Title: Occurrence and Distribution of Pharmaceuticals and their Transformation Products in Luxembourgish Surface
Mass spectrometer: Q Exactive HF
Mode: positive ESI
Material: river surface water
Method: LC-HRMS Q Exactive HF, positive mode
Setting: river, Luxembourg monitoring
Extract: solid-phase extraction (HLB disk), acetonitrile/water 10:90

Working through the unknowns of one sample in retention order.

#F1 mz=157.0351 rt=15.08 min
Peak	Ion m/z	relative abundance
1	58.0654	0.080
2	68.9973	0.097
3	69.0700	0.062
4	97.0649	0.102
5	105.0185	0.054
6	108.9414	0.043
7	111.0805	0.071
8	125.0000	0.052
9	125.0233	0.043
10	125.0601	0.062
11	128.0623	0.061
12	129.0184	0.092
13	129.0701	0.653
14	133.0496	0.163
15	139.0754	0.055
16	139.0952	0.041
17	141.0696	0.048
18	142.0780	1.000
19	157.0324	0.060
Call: Best ion formula, uncertain: C4H13O2S2+. This ion alone may not settle the call.

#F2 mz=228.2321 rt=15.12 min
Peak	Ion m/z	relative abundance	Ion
1	57.0701	0.008	C4H9+
2	60.0446	0.014	C2H6NO+
3	85.1014	0.029	C6H13+
4	95.0856	0.007	C7H11+
5	113.0962	0.074	C7H13O+
6	182.0967	0.113
7	183.1746	0.051	C12H23O+ (loss of C2H7N)
8	200.0711	0.005
9	200.1068	0.012
10	210.0911	0.007
11	210.1492	0.007
12	210.2219	0.008	C14H28N+ (loss of H2O)
13	228.2324	1.000	precursor
Call: Ion formula C14H30NO+; adduct and structure open. Estimated probability 0.94.
Ranked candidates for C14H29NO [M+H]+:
Tetradecanamide, CCCCCCCCCCCCCC(N)=O (0.19)
NN-Dimethyllauramide, CCCCCCCCCCCC(=O)N(C)C (0.06)
something else (0.75)

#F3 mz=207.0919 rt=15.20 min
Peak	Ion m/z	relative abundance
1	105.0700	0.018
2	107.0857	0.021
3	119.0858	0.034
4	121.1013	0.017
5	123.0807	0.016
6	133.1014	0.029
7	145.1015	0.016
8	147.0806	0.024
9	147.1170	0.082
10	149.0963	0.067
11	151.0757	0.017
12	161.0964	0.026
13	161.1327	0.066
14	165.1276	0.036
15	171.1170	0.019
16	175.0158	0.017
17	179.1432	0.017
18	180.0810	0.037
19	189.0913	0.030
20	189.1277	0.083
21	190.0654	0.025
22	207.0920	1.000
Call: Best ion formula, uncertain: C14H11N2+. This spectrum alone may not be enough to confirm it.

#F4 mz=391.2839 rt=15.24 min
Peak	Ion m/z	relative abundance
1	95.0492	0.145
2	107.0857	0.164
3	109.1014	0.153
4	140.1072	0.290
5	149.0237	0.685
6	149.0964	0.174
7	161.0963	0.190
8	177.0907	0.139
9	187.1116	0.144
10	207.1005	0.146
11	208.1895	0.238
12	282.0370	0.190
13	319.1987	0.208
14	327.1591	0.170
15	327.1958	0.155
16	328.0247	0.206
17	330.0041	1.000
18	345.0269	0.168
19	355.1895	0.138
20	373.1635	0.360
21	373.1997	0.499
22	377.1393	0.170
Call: Best ion formula, uncertain: C24H39O4+.

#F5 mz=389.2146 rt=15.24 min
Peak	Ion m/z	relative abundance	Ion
1	156.1022	0.033
2	206.1178	0.073
3	264.1226	0.017
4	280.0399	0.033
5	317.1937	0.324	C14H30NaO6+ (loss of C3H4O2)
6	326.0281	0.026
7	328.0070	0.121
8	331.2092	0.030	C15H32NaO6+ (loss of C2H2O2)
9	343.0304	0.023
10	389.2155	1.000	precursor
Call: Ion C17H34NaO8+, likely [M+Na]+ of C17H34O8; structure open. This ion alone may not settle the call. Estimated probability 0.87.

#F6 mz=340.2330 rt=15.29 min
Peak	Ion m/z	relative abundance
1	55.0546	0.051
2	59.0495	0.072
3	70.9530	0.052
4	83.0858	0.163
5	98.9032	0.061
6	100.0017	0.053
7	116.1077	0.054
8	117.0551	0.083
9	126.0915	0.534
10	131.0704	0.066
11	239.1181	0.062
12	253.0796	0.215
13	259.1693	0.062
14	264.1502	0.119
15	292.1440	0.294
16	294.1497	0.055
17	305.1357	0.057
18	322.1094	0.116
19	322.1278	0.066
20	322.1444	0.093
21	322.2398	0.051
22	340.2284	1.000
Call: Low-mass fragments fit 131.0704 C6H11O3+, 126.0915 C7H12NO+, 117.0551 C5H9O3+, 116.1077 C6H14NO+, 83.0858 C6H11+, 59.0495 C3H7O+, 55.0546 C4H7+.

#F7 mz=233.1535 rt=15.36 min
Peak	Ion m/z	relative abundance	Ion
1	59.0494	0.075	C3H7O+
2	108.0809	0.104
3	119.0856	0.081	C9H11+
4	133.1014	0.087	C10H13+
5	145.1013	0.131	C11H13+ (loss of C4H8O2)
6	159.0808	0.072	C11H11O+ (loss of C4H10O)
7	159.1171	0.185	C12H15+ (loss of C3H6O2)
8	173.0964	0.129	C12H13O+ (loss of C3H8O)
9	173.1328	0.294	C13H17+ (loss of C2H4O2)
10	175.1120	0.123	C12H15O+ (loss of C3H6O)
11	177.0914	0.082	C11H13O2+ (loss of C4H8)
12	187.0756	0.081
13	187.1121	0.151	C13H15O+ (loss of C2H6O)
14	187.1484	0.188	C14H19+ (loss of CH2O2)
15	191.1070	0.084	C12H15O2+ (loss of C3H6)
16	191.1432	0.147	C13H19O+ (loss of C2H2O)
17	201.0914	0.119
18	205.1592	0.078	C14H21O+ (loss of CO)
19	215.0707	0.335
20	215.1073	0.166
21	215.1434	0.209	C15H19O+ (loss of H2O)
22	233.1537	1.000	precursor
Call: Ion formula C15H21O2+; adduct and structure open. Estimated probability 1.00.

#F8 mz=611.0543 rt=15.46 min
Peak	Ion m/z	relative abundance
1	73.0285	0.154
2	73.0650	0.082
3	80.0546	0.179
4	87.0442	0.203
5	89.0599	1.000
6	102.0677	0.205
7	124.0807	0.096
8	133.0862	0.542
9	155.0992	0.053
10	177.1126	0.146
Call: Low-mass fragments fit 133.0862 C6H13O3+, 89.0599 C4H9O2+, 87.0442 C4H7O2+, 73.0650 C4H9O+, 73.0285 C3H5O2+. Often a marker: 133.0862 (polyethylene glycol unit), 89.0599 (polyethylene glycol unit); isomers are possible.
